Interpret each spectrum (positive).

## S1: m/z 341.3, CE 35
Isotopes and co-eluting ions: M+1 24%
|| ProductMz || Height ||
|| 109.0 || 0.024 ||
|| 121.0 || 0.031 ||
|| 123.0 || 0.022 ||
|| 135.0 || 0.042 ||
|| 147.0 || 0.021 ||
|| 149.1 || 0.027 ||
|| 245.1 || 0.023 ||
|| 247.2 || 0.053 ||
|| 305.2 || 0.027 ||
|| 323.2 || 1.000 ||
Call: Ion formula probably C23H33O2+. This spectrum alone may not be enough to confirm it. Observed at 4744 s.

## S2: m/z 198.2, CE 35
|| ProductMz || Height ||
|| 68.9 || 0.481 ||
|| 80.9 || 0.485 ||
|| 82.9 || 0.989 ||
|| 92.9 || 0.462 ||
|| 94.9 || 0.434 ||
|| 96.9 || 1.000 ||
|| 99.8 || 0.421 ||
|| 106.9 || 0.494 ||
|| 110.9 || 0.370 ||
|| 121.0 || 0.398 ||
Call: Ion formula probably C12H24NO+. This spectrum alone may not be enough to confirm it. Observed at 4744 s.

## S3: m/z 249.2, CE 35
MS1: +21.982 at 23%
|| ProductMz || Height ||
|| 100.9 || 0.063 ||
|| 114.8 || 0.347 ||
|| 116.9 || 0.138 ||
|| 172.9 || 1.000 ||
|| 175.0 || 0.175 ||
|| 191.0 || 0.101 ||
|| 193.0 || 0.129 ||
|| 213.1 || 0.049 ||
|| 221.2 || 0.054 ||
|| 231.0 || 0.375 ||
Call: Ion formula probably C13H29O4+. This spectrum alone may not be enough to confirm it. Observed at 4767 s.

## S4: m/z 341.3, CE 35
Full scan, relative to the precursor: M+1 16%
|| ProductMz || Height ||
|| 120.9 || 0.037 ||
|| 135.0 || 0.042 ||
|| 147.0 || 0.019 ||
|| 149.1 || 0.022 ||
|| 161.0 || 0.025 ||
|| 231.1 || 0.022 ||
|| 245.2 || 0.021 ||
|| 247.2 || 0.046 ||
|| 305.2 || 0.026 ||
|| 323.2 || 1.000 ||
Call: Ion formula probably C23H33O2+. This spectrum alone may not be enough to confirm it. Observed at 4776 s.

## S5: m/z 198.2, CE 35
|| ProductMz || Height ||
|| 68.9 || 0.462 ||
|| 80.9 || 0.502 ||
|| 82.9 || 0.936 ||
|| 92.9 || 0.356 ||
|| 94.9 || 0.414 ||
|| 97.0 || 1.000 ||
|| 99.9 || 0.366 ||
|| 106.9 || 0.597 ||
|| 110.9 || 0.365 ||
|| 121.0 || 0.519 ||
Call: Ion formula probably C12H24NO+. This spectrum alone may not be enough to confirm it. Observed at 4780 s.

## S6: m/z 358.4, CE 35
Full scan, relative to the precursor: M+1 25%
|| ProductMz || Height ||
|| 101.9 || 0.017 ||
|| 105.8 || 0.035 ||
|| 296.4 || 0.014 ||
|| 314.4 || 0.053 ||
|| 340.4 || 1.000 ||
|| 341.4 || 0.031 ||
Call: Ion formula probably C22H48NO2+. This spectrum alone may not be enough to confirm it. Observed at 4784 s.

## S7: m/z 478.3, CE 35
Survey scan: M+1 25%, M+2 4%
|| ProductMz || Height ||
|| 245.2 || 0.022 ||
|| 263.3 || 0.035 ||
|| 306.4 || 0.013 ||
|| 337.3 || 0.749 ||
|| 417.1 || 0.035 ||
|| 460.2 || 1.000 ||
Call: Ion formula probably C23H45NO7P+. This spectrum alone may not be enough to confirm it. Observed at 4800 s.

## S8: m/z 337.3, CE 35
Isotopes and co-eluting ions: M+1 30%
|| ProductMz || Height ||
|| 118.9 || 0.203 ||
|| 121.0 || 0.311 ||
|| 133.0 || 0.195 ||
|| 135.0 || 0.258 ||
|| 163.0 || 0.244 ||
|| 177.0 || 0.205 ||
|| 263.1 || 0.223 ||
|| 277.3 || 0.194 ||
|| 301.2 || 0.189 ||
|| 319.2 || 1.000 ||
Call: Ion formula probably C21H37O3+. This spectrum alone may not be enough to confirm it. Observed at 4801 s.

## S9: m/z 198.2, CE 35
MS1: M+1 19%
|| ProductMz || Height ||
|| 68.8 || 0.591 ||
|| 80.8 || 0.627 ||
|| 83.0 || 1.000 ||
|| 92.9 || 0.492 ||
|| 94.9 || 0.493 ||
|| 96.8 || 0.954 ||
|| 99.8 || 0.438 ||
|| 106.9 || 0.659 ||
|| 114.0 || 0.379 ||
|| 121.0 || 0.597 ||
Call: Ion formula probably C12H24NO+. This spectrum alone may not be enough to confirm it. Observed at 4824 s.

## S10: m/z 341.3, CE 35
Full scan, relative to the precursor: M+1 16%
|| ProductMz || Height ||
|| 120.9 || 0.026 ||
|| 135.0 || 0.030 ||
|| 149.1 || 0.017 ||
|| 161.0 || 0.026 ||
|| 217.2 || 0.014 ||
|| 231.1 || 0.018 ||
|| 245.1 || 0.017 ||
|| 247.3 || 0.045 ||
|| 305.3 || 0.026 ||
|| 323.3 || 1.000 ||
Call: Ion formula probably C23H33O2+. This spectrum alone may not be enough to confirm it. Observed at 4837 s.

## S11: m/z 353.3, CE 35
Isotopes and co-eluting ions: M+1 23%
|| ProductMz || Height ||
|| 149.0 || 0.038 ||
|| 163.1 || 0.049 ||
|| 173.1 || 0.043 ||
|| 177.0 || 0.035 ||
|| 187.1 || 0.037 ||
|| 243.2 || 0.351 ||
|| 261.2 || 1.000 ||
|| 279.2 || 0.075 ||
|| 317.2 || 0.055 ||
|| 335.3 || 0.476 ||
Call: Ion formula probably C21H37O4+. This spectrum alone may not be enough to confirm it. Observed at 4848 s.

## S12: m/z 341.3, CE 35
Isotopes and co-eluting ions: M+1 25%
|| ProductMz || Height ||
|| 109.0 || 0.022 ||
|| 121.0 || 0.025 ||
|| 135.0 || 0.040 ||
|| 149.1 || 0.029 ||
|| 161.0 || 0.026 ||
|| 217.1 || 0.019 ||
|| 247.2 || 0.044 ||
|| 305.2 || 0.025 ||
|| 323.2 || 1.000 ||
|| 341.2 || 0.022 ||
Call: Ion formula probably C23H33O2+. This spectrum alone may not be enough to confirm it. Observed at 4869 s.

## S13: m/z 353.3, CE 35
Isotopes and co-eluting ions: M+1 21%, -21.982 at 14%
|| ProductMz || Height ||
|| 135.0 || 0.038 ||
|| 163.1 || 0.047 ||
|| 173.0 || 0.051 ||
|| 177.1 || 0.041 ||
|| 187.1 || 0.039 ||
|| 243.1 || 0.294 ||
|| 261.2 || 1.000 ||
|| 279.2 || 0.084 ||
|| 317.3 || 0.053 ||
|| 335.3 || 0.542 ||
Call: Ion formula probably C21H37O4+. This spectrum alone may not be enough to confirm it. Observed at 4870 s.

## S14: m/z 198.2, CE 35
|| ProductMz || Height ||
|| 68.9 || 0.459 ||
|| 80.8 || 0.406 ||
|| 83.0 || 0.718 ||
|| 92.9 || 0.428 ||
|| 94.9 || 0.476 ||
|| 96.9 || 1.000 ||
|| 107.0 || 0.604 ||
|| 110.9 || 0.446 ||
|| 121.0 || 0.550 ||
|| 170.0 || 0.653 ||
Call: Ion formula probably C12H24NO+. This spectrum alone may not be enough to confirm it. Observed at 4891 s.

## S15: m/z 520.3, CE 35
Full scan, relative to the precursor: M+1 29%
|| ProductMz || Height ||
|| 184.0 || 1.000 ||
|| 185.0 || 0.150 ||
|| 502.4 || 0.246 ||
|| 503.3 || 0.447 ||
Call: Ion formula probably C26H51NO7P+. This spectrum alone may not be enough to confirm it. Observed at 4910 s.

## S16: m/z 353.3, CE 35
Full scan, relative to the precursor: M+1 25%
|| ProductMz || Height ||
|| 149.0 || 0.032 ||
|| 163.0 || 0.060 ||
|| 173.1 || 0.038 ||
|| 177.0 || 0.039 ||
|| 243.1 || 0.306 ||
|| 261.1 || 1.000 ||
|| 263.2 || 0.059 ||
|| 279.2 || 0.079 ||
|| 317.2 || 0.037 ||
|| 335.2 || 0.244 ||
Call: Ion formula probably C21H37O4+. This spectrum alone may not be enough to confirm it. Observed at 4919 s.

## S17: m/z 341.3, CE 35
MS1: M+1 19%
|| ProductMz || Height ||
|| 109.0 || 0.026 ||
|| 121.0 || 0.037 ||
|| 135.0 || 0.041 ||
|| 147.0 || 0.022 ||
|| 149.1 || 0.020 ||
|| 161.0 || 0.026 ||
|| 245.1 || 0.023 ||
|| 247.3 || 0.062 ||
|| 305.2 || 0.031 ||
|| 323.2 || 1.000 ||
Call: Ion formula probably C23H33O2+. This spectrum alone may not be enough to confirm it. Observed at 4941 s.

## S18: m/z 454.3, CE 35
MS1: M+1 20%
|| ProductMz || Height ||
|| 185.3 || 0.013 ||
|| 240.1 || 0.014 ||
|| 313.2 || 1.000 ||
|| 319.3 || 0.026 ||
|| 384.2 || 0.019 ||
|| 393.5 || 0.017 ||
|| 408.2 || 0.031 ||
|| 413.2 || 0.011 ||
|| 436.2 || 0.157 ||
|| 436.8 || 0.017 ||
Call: Ion formula probably C21H45NO7P+. This spectrum alone may not be enough to confirm it. Observed at 4950 s.

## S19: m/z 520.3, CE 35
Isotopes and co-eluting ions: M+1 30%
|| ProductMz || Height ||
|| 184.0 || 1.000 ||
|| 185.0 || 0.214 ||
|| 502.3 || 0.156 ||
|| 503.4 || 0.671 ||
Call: Ion formula probably C26H51NO7P+. This spectrum alone may not be enough to confirm it. Observed at 4962 s.

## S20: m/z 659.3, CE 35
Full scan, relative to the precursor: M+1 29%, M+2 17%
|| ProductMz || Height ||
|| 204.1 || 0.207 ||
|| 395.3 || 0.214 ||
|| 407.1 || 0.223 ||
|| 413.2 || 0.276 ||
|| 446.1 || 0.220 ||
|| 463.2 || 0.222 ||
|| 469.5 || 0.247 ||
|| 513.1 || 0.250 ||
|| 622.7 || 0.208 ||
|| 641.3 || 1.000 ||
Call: Ion formula probably C33H48NaO12+. This spectrum alone may not be enough to confirm it. Observed at 4968 s.

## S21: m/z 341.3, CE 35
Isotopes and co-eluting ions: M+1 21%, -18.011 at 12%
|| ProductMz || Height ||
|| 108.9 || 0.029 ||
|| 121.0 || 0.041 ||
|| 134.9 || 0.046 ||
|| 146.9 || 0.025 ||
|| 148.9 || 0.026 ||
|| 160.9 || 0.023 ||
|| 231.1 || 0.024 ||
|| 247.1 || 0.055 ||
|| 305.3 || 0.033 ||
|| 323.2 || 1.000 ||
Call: Ion formula probably C23H33O2+. This spectrum alone may not be enough to confirm it. Observed at 4976 s.

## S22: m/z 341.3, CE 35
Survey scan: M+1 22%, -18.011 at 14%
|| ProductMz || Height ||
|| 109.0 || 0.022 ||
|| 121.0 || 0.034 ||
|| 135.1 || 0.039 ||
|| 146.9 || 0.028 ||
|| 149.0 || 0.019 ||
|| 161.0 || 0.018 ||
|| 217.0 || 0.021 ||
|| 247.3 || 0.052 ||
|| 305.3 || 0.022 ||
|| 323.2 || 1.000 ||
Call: Ion formula probably C23H33O2+. This spectrum alone may not be enough to confirm it. Observed at 5005 s.

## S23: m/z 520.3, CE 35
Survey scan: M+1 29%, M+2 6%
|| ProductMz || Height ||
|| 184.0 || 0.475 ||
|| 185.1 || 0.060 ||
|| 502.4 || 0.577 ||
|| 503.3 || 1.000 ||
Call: Ion formula probably C26H51NO7P+. This spectrum alone may not be enough to confirm it. Observed at 5027 s.

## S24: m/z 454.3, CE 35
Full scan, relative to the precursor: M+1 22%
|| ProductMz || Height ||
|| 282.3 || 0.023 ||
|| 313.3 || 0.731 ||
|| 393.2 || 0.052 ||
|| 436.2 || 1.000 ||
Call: Ion formula probably C21H45NO7P+. This spectrum alone may not be enough to confirm it. Observed at 5058 s.

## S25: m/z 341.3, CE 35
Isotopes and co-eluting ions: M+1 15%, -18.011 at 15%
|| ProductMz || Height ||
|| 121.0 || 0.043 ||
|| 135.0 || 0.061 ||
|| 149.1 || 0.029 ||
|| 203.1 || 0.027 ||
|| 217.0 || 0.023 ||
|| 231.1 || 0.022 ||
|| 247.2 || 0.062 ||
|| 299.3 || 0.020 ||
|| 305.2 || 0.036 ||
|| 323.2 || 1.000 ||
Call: Ion formula probably C23H33O2+. This spectrum alone may not be enough to confirm it. Observed at 5062 s.

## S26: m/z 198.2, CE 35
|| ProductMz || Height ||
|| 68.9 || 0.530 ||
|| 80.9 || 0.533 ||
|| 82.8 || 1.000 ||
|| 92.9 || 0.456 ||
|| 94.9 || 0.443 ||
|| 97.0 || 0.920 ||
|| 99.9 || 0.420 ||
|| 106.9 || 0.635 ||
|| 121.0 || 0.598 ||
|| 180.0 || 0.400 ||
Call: Ion formula probably C12H24NO+. This spectrum alone may not be enough to confirm it. Observed at 5095 s.

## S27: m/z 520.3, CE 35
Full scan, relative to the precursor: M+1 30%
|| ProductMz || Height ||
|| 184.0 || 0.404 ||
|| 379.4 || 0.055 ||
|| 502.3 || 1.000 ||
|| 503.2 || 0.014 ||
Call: Ion formula probably C26H51NO7P+. This spectrum alone may not be enough to confirm it. Observed at 5104 s.

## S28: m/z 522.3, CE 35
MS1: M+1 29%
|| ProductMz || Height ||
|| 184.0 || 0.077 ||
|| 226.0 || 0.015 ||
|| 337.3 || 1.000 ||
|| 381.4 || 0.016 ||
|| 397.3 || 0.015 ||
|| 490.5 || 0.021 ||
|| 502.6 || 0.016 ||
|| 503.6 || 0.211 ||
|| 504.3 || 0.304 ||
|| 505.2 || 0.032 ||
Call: Ion formula probably C24H45NO9P+. This spectrum alone may not be enough to confirm it. Observed at 5108 s.

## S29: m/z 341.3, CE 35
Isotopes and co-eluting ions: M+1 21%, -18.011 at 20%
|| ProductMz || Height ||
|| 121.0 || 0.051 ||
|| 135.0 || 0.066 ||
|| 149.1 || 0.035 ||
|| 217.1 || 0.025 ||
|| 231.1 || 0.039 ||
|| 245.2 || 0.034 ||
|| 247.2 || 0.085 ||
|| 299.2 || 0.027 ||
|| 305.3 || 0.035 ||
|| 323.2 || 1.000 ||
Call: Ion formula probably C23H33O2+. This spectrum alone may not be enough to confirm it. Observed at 5119 s.

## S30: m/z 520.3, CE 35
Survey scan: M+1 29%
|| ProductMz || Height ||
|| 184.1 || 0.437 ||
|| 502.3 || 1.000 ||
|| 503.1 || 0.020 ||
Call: Ion formula probably C26H51NO7P+. This spectrum alone may not be enough to confirm it. Observed at 5140 s.

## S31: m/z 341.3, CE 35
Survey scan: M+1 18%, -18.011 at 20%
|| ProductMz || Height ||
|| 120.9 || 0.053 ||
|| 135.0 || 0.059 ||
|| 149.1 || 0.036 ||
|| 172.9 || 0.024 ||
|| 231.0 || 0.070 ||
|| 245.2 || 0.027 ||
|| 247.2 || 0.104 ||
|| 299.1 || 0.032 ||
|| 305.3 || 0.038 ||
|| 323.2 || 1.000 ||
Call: Ion formula probably C23H33O2+. This spectrum alone may not be enough to confirm it. Observed at 5148 s.

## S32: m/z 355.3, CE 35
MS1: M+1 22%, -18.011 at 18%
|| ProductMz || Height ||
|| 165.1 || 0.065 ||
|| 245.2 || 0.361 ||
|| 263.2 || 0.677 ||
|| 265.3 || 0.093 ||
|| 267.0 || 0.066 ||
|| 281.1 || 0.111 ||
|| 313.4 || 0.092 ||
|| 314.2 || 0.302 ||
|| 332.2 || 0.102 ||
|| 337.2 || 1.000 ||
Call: Ion formula probably C21H39O4+. This spectrum alone may not be enough to confirm it. Observed at 5160 s.

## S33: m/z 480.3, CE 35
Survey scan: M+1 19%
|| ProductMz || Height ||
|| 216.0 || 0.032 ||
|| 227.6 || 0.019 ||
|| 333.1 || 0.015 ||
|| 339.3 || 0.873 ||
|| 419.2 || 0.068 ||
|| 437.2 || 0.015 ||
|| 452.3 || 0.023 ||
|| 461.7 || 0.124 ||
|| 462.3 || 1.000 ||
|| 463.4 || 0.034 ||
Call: Ion formula probably C23H47NO7P+. This spectrum alone may not be enough to confirm it. Observed at 5175 s.

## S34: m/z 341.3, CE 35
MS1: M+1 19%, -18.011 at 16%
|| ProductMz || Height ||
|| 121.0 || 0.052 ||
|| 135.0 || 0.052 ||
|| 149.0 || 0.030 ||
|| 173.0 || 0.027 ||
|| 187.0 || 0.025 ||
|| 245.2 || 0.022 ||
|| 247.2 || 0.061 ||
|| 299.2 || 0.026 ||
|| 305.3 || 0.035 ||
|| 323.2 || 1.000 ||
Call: Ion formula probably C23H33O2+. This spectrum alone may not be enough to confirm it. Observed at 5179 s.

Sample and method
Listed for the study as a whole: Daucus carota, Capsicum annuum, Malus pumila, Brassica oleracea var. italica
Instrument: LTQ-FT (Thermo Fisher Scientific)
Sample: isolate: KDRI2022_SE62_KP008; tissue: fruit; organism: Capsicum annuum
Data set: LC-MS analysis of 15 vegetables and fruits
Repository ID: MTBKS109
